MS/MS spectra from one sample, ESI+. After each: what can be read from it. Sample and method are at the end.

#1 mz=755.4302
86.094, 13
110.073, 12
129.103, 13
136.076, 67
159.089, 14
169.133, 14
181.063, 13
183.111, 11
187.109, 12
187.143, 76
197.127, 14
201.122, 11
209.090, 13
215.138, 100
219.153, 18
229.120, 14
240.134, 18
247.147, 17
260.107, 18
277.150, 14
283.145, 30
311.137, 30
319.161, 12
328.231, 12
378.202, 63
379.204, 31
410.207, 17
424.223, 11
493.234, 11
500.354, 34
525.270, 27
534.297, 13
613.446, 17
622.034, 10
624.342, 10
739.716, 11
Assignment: Fragments with one fitting formula: 129.103 C6H13N2O+. No formula scored well. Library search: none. Eluted at 4.3 min.

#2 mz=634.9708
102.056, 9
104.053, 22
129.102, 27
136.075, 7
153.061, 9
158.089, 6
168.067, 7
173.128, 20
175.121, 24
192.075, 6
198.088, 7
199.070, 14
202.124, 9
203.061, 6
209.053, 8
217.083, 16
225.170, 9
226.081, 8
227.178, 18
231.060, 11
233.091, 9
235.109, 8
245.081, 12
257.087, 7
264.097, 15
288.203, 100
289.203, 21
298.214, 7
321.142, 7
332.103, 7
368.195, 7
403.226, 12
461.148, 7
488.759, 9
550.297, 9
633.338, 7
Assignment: Fragments with one fitting formula: 102.056 C4H8NO2+. No formula scored well. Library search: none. Eluted at 4.0 min.

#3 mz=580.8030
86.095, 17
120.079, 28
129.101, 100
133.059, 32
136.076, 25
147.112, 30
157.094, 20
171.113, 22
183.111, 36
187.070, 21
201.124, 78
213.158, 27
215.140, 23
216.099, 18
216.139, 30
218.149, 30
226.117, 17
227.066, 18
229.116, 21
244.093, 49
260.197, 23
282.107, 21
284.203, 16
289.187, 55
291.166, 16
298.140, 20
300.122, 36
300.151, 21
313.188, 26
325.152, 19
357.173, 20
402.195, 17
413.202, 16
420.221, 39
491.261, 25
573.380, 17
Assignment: Fragments with one fitting formula: 147.112 C6H15N2O2+, 136.076 C8H10NO+, 86.095 C5H12N+. Possible markers: 136.076 (tyrosine immonium), 86.095 (leucine or isoleucine immonium). No formula scored well. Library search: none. Eluted at 3.7 min.

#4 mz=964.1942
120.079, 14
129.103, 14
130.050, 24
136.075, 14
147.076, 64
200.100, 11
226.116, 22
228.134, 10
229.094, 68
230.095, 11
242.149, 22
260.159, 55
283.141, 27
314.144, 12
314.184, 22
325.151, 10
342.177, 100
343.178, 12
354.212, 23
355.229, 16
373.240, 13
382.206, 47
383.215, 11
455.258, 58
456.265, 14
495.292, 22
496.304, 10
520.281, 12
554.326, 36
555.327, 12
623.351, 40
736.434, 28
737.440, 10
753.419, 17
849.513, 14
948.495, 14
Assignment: Fragments with one fitting formula: 130.050 C5H8NO3+, 129.103 C6H13N2O+. No formula scored well. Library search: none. Eluted at 4.9 min.

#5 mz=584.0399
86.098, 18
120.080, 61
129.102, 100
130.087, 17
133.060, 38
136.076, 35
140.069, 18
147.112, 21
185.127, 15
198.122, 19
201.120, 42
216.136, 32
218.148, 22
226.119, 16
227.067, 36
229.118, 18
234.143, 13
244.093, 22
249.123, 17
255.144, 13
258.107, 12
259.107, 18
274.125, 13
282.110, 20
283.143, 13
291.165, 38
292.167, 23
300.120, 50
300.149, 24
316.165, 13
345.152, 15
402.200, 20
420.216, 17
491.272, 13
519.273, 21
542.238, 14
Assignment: Fragments with one fitting formula: 147.112 C6H15N2O2+, 136.076 C8H10NO+, 130.087 C6H12NO2+, 120.080 C8H10N+. Possible markers: 136.076 (tyrosine immonium), 120.080 (phenylalanine immonium). No formula scored well. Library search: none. Eluted at 3.7 min.

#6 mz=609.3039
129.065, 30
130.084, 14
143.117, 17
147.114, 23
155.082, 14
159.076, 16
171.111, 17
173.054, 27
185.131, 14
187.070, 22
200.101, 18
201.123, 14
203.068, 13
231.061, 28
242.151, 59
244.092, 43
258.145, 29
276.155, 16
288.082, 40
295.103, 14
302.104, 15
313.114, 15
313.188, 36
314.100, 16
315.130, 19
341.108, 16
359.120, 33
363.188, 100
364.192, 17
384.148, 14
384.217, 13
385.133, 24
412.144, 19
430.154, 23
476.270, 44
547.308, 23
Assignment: Fragments with one fitting formula: 173.054 C6H9N2O4+, 159.076 C6H11N2O3+. No formula scored well. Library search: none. Eluted at 2.9 min.

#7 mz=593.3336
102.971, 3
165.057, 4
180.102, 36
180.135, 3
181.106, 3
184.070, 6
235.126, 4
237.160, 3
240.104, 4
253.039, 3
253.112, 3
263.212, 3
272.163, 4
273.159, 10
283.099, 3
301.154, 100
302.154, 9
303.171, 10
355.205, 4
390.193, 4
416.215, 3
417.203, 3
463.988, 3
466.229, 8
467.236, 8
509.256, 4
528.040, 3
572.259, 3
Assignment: Ion formula probably C33H45N4O6+. Confidence 0.66. Eluted at 6.7 min.
Assigned peaks: 180.102 C10H14NO2+; 184.070 C7H10N3O3+; 273.159 C16H21N2O2+; 301.154 C17H21N2O3+; 302.154 C21H20NO+; 355.205 C26H27O+; 466.229 C26H32N3O5+; 509.256 C31H33N4O3+
Structure candidates for C33H44N4O6 [M+H]+, most likely first: Urobilinogen, CCC1=C(C)C(Cc2[nH]c(Cc3[nH]c(CC4NC(=O)C(C)=C4CC)c(C)c3CCC(=O)O)c(CCC(=O)O)c2C)NC1=O: 0.47; other: 0.53

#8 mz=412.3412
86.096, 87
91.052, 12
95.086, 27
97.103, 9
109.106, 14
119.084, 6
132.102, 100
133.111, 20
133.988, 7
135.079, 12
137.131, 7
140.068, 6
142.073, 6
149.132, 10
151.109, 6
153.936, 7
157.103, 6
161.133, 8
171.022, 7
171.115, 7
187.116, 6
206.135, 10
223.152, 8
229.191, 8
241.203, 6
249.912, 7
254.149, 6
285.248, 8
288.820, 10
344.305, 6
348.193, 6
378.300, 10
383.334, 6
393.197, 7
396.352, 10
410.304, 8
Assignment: Ion formula probably C24H46NO4+. Class: Carboxylic acids and derivatives. Confidence 0.83. Eluted at 6.7 min.
Assigned peaks: 86.096 C5H12N+; 95.086 C7H11+; 132.102 C6H14NO2+; 135.079 C9H11O+; 149.132 C11H17+; 161.133 C12H17+; 378.300 C23H40NO3+

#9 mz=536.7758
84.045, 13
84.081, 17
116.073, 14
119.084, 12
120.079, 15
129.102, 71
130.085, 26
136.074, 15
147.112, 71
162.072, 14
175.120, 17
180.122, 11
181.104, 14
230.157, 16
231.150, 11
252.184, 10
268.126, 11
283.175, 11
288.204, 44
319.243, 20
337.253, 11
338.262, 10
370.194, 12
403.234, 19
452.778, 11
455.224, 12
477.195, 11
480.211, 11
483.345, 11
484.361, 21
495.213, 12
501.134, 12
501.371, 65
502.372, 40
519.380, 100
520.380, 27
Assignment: Fragments with one fitting formula: 147.112 C6H15N2O2+, 84.081 C5H10N+, 84.045 C4H6NO+. Possible markers: 84.081 (lysine or pipecolate immonium). No formula scored well. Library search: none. Eluted at 4.0 min.

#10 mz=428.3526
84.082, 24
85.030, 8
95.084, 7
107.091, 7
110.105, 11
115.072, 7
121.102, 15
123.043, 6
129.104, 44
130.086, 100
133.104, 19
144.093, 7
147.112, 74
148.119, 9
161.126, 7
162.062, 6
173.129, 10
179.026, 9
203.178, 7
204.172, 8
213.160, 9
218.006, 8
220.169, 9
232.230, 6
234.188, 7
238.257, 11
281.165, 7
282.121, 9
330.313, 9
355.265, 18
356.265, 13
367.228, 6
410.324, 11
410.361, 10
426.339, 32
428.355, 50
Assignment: Fragments with one fitting formula: 147.112 C6H15N2O2+, 121.102 C9H13+. No formula scored well. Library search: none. Eluted at 5.1 min.

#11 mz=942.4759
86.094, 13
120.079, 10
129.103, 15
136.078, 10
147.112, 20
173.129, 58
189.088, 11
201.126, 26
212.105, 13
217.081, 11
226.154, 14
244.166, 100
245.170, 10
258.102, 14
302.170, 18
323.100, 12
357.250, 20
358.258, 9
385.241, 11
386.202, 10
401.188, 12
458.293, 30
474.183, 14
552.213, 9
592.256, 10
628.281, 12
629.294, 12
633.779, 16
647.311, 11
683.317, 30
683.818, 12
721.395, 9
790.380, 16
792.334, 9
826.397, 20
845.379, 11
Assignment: Fragments with one fitting formula: 147.112 C6H15N2O2+, 129.103 C6H13N2O+. No formula scored well. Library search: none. Eluted at 4.1 min.

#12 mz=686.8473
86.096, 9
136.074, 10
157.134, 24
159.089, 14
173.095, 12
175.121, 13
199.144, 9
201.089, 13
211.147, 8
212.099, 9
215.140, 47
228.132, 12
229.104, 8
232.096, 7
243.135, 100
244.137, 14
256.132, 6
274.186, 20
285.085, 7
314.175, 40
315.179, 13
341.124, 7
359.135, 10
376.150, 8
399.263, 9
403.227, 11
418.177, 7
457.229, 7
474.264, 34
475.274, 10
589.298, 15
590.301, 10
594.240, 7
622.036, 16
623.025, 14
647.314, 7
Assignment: Fragments with one fitting formula: 157.134 C8H17N2O+, 86.096 C5H12N+. No formula scored well. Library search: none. Eluted at 3.4 min.

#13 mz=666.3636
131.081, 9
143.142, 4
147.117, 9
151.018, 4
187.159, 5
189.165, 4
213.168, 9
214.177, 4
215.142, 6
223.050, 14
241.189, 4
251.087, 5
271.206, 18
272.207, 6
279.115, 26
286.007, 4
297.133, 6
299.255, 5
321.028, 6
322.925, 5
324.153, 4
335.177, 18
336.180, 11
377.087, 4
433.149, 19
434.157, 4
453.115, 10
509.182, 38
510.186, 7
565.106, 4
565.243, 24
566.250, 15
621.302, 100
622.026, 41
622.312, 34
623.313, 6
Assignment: Precursor loses C2H7N to 621.302. Fragments with one fitting formula: 147.117 C11H15+. No formula scored well. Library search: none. Eluted at 9.1 min.

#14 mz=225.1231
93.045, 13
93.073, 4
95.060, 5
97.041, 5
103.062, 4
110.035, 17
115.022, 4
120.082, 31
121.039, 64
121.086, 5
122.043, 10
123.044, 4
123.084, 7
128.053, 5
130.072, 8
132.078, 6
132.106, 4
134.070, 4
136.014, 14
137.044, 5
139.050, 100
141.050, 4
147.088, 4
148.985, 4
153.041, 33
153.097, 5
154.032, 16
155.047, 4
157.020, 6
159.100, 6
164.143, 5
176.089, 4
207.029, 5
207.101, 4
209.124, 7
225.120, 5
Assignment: C11H17N2O3+; most likely C11H16N2O3 as [M+H]+. No structure assigned. Confidence 0.75. Eluted at 0.6 min.
Assigned peaks: 93.045 C5H5N2+; 95.060 C5H7N2+; 110.035 C6H6O2+•; 120.082 C8H10N+; 121.039 C6H5N2O+; 136.014 C7H4O3+•; 139.050 C6H7N2O2+; 153.041 C7H7NO3+•; 225.120 precursor

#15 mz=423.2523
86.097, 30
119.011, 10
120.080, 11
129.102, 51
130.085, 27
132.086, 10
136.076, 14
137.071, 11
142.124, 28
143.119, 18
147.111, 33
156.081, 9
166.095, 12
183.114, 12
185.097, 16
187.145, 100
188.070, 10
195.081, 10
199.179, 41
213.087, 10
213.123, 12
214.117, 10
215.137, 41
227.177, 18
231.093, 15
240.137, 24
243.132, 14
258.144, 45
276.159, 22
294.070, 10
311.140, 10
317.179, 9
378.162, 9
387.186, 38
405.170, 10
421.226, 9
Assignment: Fragments with one fitting formula: 156.081 C11H10N+, 147.111 C6H15N2O2+, 136.076 C8H10NO+, 86.097 C5H12N+. Possible markers: 86.097 (leucine or isoleucine immonium). No formula scored well. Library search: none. Eluted at 2.9 min.

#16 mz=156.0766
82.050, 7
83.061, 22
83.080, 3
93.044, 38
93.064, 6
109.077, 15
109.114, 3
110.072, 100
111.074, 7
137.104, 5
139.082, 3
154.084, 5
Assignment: Likely histidine, NC(Cc1c[nH]cn1)C(=O)O (C6H9N3O2, [M+H]+). Confidence 0.90. Eluted at 0.3 min.
Assigned peaks: 83.061 C4H7N2+ from *Cc1c[nH]cn1; 93.044 C5H5N2+; 110.072 C5H8N3+ histidine immonium
Structure candidates for C6H9N3O2 [M+H]+, most likely first: histidine, NC(Cc1c[nH]cn1)C(=O)O: 0.90; other: 0.10

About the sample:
Organism: Mus musculus
Acquired on: impact
Method: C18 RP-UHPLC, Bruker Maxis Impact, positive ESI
Extract: methanol-water (1:1)
Material: caecum tissue
Health: healthy
Study: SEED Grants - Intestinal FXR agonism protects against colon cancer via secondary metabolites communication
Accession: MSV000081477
